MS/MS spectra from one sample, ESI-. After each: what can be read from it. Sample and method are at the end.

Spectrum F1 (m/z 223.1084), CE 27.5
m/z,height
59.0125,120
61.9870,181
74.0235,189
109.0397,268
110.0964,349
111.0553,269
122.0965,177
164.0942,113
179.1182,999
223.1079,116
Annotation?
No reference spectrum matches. No formula scored well. Mass differences fit CO2 to 179.1182. Small ions: 164.0942 C7H10N5-.

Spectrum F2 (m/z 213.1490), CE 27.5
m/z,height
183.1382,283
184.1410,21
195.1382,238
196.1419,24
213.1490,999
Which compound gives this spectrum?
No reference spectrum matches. No formula scored well. Mass differences fit H2O to 195.1382, CH2O to 183.1382.

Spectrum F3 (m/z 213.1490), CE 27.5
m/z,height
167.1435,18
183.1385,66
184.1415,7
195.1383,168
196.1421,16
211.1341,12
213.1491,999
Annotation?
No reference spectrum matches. No formula scored well. Mass differences fit H2O to 195.1383, CH2O to 183.1385, CH2O2 to 167.1435.

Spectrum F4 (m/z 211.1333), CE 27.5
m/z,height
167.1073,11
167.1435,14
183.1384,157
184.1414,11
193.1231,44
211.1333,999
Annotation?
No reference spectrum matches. No formula scored well. Mass differences fit H2O to 193.1231, CO to 183.1384.

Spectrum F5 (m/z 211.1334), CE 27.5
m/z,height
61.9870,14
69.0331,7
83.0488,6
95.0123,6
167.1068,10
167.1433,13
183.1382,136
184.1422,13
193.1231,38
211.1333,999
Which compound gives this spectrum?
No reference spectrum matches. No formula scored well. Mass differences fit H2O to 193.1231, CO to 183.1382.

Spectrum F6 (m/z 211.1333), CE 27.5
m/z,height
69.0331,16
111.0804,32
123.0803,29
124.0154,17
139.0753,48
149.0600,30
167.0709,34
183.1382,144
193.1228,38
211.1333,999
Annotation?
Ion formula probably C12H19O3-.

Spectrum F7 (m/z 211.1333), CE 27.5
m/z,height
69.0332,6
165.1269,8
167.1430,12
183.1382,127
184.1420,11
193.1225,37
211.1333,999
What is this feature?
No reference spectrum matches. No formula scored well. Mass differences fit H2O to 193.1225, CO to 183.1382.

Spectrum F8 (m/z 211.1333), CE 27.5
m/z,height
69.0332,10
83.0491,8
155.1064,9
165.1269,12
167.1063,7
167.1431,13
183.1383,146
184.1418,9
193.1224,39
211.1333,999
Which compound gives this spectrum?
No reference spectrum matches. No formula scored well. Mass differences fit H2O to 193.1224, CO to 183.1383.

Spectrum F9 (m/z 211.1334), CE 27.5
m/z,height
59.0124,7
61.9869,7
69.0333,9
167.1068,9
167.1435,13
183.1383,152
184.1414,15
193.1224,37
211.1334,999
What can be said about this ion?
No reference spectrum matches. No formula scored well. Mass differences fit H2O to 193.1224, CO to 183.1383.

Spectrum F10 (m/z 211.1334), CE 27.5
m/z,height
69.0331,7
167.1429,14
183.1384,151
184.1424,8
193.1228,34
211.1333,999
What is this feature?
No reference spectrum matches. No formula scored well. Mass differences fit H2O to 193.1228, CO to 183.1384.

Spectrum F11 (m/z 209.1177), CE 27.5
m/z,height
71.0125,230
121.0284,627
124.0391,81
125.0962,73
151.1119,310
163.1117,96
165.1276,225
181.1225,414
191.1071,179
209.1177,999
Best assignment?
Ion formula probably C12H17O3-. This spectrum alone may not be enough to confirm it.

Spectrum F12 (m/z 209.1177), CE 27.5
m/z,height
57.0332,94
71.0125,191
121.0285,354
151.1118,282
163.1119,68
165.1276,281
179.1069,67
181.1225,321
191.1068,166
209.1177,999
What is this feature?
Ion formula probably C12H17O3-. This spectrum alone may not be enough to confirm it.

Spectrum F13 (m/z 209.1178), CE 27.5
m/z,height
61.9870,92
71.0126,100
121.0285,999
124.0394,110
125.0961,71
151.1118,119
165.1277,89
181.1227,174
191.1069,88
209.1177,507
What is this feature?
Ion formula probably C12H17O3-. This spectrum alone may not be enough to confirm it.

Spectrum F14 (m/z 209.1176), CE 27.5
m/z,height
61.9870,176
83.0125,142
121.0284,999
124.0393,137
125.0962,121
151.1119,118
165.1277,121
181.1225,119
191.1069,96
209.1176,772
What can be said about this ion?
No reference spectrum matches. No formula scored well. Mass differences fit CO to 181.1225, CO2 to 165.1277.

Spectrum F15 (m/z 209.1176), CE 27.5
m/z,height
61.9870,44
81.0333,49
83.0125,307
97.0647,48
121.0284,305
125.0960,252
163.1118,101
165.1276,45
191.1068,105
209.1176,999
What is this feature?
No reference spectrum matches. No formula scored well. Mass differences fit H2O to 191.1068, CO2 to 165.1276, CH2O2 to 163.1118.

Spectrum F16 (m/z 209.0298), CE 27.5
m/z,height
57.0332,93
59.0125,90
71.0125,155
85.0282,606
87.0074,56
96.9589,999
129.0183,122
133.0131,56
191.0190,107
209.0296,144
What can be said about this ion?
Ion formula probably C6H9O8-.

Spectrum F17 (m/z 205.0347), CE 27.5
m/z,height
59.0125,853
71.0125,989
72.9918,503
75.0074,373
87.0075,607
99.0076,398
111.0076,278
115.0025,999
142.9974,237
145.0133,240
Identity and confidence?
Ion formula probably C7H9O7-. This spectrum alone may not be enough to confirm it.

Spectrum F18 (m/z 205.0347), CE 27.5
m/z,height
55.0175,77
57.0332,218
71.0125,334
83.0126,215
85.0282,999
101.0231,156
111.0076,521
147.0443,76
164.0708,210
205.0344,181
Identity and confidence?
Ion formula probably C7H9O7-. This spectrum alone may not be enough to confirm it.

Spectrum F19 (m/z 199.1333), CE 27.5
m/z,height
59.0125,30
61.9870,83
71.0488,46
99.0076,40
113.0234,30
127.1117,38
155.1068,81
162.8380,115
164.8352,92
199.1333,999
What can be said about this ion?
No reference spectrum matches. No formula scored well.

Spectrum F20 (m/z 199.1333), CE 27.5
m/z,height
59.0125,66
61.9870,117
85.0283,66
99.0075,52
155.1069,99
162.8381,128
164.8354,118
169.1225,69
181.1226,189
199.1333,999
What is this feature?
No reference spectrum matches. No formula scored well. Mass differences fit H2O to 181.1226, CH2O to 169.1225.

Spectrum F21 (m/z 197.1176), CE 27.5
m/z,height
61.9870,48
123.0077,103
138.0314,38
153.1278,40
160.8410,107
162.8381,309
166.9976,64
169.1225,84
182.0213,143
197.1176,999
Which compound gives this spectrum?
Ion formula probably C11H17O3-. This spectrum alone may not be enough to confirm it.

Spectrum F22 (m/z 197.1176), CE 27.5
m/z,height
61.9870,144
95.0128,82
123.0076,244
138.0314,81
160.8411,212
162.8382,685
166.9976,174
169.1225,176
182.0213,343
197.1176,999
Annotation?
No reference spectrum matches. No formula scored well. Mass differences fit CO to 169.1225.

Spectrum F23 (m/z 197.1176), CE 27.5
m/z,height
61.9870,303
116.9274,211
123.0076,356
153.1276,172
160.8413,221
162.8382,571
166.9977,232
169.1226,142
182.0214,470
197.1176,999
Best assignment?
Ion formula probably C11H17O3-. This spectrum alone may not be enough to confirm it. Much of the strong signal is not assigned to this ion.

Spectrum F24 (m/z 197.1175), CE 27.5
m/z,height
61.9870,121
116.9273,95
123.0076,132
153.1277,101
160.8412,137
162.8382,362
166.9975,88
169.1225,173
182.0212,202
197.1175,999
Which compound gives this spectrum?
Ion formula probably C11H17O3-. This spectrum alone may not be enough to confirm it.

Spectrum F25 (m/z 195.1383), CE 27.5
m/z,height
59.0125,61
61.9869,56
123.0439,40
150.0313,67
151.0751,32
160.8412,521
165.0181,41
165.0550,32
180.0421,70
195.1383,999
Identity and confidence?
Ion formula probably C12H19O2-. This spectrum alone may not be enough to confirm it.

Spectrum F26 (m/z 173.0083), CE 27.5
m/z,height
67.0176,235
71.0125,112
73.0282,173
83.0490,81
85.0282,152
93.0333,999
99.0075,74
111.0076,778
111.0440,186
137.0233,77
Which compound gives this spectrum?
Composition C6H5O6-; not identified further.

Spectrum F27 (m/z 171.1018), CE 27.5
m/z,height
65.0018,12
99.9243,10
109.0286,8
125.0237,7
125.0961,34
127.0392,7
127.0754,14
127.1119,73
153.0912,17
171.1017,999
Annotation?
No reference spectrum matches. No formula scored well. Mass differences fit H2O to 153.0912, CO2 to 127.1119, CH2O2 to 125.0961.

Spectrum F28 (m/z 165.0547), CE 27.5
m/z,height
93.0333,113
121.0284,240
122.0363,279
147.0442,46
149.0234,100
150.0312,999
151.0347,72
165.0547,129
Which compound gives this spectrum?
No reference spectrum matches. No formula scored well. Small ions: 150.0312 C6H4N3O2-, 122.0363 C5H4N3O-.

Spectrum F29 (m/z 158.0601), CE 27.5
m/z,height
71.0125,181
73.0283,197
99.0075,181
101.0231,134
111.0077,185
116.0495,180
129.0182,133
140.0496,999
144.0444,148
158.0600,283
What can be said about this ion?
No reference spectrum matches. No formula scored well. Mass differences fit H2O to 140.0496, C2H2O to 116.0495.

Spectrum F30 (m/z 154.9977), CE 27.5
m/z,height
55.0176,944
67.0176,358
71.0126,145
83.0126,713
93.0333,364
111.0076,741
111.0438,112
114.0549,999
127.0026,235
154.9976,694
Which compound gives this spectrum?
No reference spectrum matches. No formula scored well. Mass differences fit CO to 127.0026, CO2 to 111.0076.

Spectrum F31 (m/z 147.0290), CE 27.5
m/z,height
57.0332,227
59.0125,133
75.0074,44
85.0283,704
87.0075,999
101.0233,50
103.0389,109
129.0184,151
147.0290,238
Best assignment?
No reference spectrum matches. No formula scored well. Mass differences fit H2O to 129.0184, CO2 to 103.0389, C2H4O2 to 87.0075.

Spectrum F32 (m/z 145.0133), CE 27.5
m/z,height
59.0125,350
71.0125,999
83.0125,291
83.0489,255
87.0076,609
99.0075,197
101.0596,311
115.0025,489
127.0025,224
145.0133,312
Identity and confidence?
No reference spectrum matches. No formula scored well. Mass differences fit H2O to 127.0025, CH2O to 115.0025, C2H2O3 to 71.0125, C3H2O3 to 59.0125.

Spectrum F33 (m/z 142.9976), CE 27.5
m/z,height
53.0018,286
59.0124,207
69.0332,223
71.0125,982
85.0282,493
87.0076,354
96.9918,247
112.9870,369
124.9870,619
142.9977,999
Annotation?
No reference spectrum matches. No formula scored well. Mass differences fit H2O to 124.9870, CH2O to 112.9870, CH2O2 to 96.9918.

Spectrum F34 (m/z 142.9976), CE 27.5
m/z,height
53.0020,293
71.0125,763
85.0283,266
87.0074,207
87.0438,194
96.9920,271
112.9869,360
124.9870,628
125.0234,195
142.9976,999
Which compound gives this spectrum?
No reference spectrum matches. No formula scored well. Mass differences fit H2O to 124.9870, CH2O to 112.9869, CH2O2 to 96.9920.

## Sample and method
Study organism: Passiflora edulis
Acquired on: Q Exactive
Title: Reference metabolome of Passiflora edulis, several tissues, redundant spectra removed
